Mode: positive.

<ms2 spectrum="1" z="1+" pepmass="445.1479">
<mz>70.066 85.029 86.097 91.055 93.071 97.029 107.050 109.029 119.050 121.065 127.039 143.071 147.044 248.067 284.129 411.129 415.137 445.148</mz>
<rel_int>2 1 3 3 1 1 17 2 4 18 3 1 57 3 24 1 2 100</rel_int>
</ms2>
Likely formula C21H26O9 ([M+Na]+, ion C21H26NaO9+). RT 552 s.
Peak assignments: 445.148 precursor; 147.044 C9H7O2+; 127.039 C6H7O3+; 121.065 C8H9O+; 119.050 C8H7O+; 107.050 C7H7O+; 91.055 C7H7+
Candidates for C21H26O9 [M+Na]+, with the chance of each: COc1cc(C(O)C(CO)Oc2c(OC)cc(C(=O)CCO)cc2OC)ccc1O: 13%; none of these: 87%

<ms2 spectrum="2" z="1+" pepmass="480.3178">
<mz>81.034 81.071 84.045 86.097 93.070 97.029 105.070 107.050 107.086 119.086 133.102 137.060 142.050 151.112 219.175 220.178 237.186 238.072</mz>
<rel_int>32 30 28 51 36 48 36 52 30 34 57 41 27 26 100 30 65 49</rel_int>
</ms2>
Ion formula probably C23H46NO9+. A better scan would help confirm this. RT 552 s.
Peak assignments: 238.072 C11H12NO5+; 237.186 C15H25O2+; 219.175 C15H23O+; 151.112 C10H15O+; 137.060 C8H9O2+; 133.102 C10H13+; 119.086 C9H11+; 107.086 C8H11+; 107.050 C7H7O+; 105.070 C8H9+; 97.029 C5H5O2+; 93.070 C7H9+; 81.071 C6H9+; 81.034 C5H5O+

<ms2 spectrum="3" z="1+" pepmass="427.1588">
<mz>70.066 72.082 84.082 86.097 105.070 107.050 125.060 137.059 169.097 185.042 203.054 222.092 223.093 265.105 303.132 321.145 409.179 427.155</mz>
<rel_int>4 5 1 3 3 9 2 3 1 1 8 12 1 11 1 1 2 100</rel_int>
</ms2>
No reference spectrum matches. No confident formula. Fragments with one fitting formula: 107.050 C7H7O+, 105.070 C8H9+, 86.097 C5H12N+, 84.082 C5H10N+, 72.082 C4H10N+, 70.066 C4H8N+. RT 552 s.

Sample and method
Sample origin: Cyrtopodium glutiniferum
Mass spectrometer: Q Exactive Plus
Preparation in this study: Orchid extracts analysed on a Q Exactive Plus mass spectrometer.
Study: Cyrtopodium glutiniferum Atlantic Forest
